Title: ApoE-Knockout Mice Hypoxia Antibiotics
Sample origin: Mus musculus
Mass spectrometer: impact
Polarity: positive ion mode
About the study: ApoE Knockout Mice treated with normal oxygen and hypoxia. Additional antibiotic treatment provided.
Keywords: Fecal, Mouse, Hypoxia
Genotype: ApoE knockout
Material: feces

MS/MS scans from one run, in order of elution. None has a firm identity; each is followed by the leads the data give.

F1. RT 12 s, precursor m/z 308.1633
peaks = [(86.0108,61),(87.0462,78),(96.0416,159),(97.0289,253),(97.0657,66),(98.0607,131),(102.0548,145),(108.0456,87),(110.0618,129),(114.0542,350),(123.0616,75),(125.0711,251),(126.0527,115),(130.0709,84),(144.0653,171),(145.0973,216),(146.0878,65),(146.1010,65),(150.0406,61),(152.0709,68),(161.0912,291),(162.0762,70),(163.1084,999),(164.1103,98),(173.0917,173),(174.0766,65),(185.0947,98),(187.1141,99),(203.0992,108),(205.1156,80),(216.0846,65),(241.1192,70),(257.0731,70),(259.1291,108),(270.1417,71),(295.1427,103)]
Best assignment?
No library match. Formula candidates: C12H26N3O4S+, score 0.10. Small ions: 173.0917 C7H13N2O3+, 161.0912 C6H13N2O3+, 152.0709 C8H10NO2+, 144.0653 C6H10NO3+, 114.0542 C5H8NO2+, 102.0548 C4H8NO2+, 98.0607 C5H8NO+, 97.0289 C5H5O2+.

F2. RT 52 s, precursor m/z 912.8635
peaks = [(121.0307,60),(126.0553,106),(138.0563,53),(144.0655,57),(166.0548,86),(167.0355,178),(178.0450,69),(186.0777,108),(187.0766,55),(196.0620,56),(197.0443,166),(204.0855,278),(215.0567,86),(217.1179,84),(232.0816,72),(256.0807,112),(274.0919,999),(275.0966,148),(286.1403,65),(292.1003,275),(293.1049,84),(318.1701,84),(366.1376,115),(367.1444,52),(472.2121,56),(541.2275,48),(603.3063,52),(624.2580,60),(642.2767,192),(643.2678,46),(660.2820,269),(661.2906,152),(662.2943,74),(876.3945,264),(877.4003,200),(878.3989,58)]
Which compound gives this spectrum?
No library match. No confident formula. Small ions: 144.0655 C6H10NO3+, 126.0553 C6H8NO2+.

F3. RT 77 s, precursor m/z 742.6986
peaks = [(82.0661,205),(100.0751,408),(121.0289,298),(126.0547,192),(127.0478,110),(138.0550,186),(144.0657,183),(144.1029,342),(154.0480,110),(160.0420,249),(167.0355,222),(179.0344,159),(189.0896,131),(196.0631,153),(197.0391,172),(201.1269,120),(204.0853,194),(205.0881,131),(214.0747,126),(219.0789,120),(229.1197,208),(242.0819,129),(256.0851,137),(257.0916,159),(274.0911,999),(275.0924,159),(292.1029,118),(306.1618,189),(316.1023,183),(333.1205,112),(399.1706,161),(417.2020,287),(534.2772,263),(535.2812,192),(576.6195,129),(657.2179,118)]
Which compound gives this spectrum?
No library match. No confident formula. Small ions: 144.0657 C6H10NO3+, 138.0550 C7H8NO2+.
